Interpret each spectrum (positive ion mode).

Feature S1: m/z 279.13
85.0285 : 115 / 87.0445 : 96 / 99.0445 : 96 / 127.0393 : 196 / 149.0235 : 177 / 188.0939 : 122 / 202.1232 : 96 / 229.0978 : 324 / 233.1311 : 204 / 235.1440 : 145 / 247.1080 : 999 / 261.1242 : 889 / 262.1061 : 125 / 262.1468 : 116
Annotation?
Small ions: 127.0393 C6H7O3+, 99.0445 C5H7O2+, 87.0445 C4H7O2+, 85.0285 C4H5O2+. Retention 2.6 min.

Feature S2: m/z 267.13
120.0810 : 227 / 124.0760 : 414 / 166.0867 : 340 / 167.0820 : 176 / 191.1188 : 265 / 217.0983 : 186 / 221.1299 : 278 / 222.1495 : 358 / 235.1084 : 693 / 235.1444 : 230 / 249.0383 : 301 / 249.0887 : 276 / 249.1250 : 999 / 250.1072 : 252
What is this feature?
Small ions: 124.0760 C7H10NO+. Retention 2.6 min.

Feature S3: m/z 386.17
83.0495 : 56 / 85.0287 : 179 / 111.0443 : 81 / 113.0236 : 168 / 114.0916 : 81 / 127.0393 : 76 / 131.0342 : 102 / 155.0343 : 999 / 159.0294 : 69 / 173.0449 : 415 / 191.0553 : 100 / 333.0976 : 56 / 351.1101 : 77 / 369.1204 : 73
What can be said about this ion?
Small ions: 173.0449 C7H9O5+, 159.0294 C6H7O5+, 155.0343 C7H7O4+, 131.0342 C5H7O4+, 127.0393 C6H7O3+, 114.0916 C6H12NO+, 113.0236 C5H5O3+, 111.0443 C6H7O2+, 85.0287 C4H5O2+, 83.0495 C5H7O+. Retention 2.6 min.

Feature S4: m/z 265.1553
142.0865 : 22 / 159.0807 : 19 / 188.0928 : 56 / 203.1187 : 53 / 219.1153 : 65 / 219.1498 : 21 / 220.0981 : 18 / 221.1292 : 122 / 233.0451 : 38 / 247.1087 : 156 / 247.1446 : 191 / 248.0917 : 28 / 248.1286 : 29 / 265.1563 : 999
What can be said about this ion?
Small ions: 142.0865 C7H12NO2+. Retention 2.6 min.

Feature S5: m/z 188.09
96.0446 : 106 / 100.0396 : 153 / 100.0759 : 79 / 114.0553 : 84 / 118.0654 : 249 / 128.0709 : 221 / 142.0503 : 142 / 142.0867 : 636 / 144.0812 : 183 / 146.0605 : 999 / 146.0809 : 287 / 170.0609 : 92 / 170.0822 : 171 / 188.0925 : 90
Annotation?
Small ions: 146.0809 C6H12NO3+, 142.0503 C6H8NO3+, 114.0553 C5H8NO2+, 100.0759 C5H10NO+, 100.0396 C4H6NO2+, 96.0446 C5H6NO+. Retention 2.6 min.

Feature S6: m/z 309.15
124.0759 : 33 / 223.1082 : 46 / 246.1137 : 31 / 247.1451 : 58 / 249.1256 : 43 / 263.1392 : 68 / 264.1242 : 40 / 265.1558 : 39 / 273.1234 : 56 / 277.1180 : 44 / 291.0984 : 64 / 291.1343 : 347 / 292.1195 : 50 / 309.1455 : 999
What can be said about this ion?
Not annotated. Retention 2.6 min.

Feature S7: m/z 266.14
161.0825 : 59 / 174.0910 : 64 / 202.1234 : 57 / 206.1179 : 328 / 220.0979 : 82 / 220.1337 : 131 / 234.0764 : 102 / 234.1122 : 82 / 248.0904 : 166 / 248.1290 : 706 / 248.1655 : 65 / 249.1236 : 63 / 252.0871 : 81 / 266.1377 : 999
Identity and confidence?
Reads as calcium adduct ion (CaC11H25NO2Na+). Retention 2.6 min.

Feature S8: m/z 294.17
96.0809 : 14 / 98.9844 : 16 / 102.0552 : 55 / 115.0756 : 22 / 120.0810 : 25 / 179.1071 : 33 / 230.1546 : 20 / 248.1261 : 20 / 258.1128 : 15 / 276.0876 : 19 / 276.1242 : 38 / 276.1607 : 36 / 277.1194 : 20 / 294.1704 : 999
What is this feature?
Small ions: 120.0810 C8H10N+, 115.0756 C6H11O2+, 102.0552 C4H8NO2+, 96.0809 C6H10N+. Retention 2.6 min.

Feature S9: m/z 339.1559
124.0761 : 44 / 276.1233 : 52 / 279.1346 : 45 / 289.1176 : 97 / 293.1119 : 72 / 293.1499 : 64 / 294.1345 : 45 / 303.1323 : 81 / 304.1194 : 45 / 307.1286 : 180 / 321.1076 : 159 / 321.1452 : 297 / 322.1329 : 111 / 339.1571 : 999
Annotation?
Small ions: 124.0761 C7H10NO+. Retention 2.7 min.

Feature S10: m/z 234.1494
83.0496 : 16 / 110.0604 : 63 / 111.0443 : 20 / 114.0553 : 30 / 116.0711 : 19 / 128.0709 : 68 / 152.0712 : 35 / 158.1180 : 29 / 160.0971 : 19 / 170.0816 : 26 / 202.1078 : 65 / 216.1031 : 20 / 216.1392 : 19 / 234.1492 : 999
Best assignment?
Small ions: 152.0712 C8H10NO2+, 128.0709 C6H10NO2+, 116.0711 C5H10NO2+, 114.0553 C5H8NO2+, 111.0443 C6H7O2+, 110.0604 C6H8NO+, 83.0496 C5H7O+. Retention 2.7 min.

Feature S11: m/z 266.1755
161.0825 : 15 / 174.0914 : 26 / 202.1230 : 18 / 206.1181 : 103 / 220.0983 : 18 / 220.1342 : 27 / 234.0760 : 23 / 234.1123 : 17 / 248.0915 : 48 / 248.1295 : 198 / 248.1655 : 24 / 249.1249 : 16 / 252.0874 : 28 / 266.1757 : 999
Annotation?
Unassigned. Retention 2.7 min.

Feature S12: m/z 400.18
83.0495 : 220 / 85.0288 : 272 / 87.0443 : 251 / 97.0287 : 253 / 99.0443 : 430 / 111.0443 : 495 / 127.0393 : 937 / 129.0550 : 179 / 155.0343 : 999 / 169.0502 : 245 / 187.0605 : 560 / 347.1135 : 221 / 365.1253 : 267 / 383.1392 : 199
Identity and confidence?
Small ions: 169.0502 C8H9O4+, 155.0343 C7H7O4+, 129.0550 C6H9O3+, 127.0393 C6H7O3+, 111.0443 C6H7O2+, 99.0443 C5H7O2+, 97.0287 C5H5O2+, 87.0443 C4H7O2+, 85.0288 C4H5O2+, 83.0495 C5H7O+. Retention 2.7 min.

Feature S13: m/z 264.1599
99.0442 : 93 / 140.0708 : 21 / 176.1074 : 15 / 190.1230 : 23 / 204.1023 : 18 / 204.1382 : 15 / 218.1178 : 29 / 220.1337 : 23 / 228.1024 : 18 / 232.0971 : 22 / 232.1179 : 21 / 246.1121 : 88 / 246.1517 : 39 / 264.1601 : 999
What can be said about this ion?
Small ions: 140.0708 C7H10NO2+, 99.0442 C5H7O2+. Retention 2.7 min.

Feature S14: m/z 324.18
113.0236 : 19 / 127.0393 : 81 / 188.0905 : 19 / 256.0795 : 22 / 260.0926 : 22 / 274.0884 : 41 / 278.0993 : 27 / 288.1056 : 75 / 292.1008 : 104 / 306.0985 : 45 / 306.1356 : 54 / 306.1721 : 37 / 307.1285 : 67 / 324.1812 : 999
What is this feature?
Small ions: 127.0393 C6H7O3+, 113.0236 C5H5O3+. Retention 2.7 min.

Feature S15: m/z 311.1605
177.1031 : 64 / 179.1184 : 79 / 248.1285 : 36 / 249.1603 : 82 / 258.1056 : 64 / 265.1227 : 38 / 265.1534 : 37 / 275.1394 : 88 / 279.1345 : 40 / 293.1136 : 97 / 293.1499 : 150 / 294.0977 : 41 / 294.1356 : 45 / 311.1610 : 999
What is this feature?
Unassigned. Retention 2.7 min.

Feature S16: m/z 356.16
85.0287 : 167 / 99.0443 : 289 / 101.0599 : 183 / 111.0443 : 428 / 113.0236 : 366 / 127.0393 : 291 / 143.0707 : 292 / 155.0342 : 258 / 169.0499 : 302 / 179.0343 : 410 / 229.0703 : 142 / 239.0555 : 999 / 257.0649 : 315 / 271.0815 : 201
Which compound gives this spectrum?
Small ions: 169.0499 C8H9O4+, 155.0342 C7H7O4+, 143.0707 C7H11O3+, 127.0393 C6H7O3+, 113.0236 C5H5O3+, 111.0443 C6H7O2+, 101.0599 C5H9O2+, 99.0443 C5H7O2+, 85.0287 C4H5O2+. Retention 2.7 min.

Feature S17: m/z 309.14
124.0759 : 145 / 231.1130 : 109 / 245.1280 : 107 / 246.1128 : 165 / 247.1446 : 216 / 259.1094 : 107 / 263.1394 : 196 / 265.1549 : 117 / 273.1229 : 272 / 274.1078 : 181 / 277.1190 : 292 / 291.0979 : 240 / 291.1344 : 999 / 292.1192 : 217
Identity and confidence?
Reads as metal adduct ion. Retention 2.7 min.

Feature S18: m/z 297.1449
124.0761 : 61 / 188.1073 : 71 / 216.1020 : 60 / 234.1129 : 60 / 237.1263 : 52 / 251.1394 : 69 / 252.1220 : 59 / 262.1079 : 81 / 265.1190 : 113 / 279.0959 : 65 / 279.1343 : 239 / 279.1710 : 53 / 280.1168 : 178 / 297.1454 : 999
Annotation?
Small ions: 124.0761 C7H10NO+. Retention 2.7 min.

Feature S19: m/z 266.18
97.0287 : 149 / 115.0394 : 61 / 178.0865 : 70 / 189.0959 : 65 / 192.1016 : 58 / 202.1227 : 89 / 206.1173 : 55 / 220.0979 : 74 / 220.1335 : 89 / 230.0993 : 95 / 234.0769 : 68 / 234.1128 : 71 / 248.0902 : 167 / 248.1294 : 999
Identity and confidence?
Not annotated. Retention 2.8 min.

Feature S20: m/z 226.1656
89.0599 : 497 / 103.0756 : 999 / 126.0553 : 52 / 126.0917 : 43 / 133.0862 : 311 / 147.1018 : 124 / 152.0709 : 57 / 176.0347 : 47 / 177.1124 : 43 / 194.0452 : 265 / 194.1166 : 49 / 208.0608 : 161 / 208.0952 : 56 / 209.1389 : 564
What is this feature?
No annotation. Retention 2.8 min.

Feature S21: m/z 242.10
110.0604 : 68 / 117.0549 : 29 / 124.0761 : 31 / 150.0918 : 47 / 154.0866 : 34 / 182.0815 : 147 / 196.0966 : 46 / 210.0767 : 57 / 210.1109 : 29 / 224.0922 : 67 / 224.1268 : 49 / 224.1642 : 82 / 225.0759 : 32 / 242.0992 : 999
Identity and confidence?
Small ions: 117.0549 C5H9O3+. Retention 2.8 min.

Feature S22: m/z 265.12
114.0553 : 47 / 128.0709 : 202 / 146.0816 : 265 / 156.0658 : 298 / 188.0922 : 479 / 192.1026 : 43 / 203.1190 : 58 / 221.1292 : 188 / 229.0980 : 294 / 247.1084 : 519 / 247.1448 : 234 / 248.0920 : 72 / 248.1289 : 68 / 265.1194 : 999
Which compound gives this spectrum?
Small ions: 156.0658 C7H10NO3+, 146.0816 C6H12NO3+, 128.0709 C6H10NO2+, 114.0553 C5H8NO2+. Retention 2.8 min.

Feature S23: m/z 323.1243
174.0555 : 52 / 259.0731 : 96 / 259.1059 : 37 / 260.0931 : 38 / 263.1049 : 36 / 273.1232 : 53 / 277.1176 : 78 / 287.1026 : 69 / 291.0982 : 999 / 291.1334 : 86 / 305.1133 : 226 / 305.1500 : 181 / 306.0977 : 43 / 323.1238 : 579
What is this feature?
No annotation. Retention 2.8 min.

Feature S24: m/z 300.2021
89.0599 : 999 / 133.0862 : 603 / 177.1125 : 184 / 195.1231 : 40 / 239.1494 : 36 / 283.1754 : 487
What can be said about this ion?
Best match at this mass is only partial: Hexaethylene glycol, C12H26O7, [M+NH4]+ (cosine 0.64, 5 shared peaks). Small ions: 89.0599 C4H9O2+. Retention 2.8 min.

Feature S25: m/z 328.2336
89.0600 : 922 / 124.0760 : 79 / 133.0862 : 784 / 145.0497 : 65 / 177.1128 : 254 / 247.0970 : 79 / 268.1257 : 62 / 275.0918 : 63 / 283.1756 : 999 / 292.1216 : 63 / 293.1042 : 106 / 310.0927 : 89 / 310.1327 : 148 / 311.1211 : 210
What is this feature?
Small ions: 124.0760 C7H10NO+, 89.0600 C4H9O2+. Retention 2.8 min.

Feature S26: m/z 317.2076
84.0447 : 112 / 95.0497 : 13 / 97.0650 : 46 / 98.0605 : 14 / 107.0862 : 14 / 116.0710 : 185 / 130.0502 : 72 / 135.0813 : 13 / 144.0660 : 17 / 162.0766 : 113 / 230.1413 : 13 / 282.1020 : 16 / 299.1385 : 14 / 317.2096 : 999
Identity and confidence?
Small ions: 162.0766 C6H12NO4+, 144.0660 C6H10NO3+, 130.0502 C5H8NO3+, 116.0710 C5H10NO2+, 107.0862 C8H11+, 98.0605 C5H8NO+, 97.0650 C6H9O+, 95.0497 C6H7O+, 84.0447 C4H6NO+. Retention 2.9 min.

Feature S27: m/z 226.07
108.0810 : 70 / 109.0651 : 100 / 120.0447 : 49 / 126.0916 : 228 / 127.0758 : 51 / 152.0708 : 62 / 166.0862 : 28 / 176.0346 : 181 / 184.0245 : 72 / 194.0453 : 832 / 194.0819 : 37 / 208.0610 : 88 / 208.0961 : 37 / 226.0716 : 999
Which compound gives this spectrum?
Small ions: 152.0708 C8H10NO2+, 127.0758 C7H11O2+, 126.0916 C7H12NO+, 109.0651 C7H9O+, 108.0810 C7H10N+. Retention 2.9 min.

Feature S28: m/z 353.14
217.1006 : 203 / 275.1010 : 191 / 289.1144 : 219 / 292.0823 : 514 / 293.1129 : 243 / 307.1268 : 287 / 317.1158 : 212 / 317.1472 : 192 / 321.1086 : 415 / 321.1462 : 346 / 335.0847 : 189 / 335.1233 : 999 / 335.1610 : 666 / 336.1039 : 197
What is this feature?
Unassigned. Retention 2.9 min.

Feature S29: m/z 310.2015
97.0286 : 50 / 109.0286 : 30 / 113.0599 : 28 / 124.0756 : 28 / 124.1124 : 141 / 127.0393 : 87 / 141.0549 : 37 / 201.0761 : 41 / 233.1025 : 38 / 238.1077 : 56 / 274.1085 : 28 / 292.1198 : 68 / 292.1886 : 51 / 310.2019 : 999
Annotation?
Small ions: 141.0549 C7H9O3+, 127.0393 C6H7O3+, 124.1124 C8H14N+, 124.0756 C7H10NO+, 113.0599 C6H9O2+, 109.0286 C6H5O2+, 97.0286 C5H5O2+. Retention 2.9 min.

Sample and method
Source given for the study: environmental samples
MS platform: Q Exactive
Study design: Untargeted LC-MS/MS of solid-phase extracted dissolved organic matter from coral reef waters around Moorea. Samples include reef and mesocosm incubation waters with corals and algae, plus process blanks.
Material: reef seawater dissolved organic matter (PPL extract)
Setting: coral reef, Moorea
Extract: solid-phase extraction (PPL)
Data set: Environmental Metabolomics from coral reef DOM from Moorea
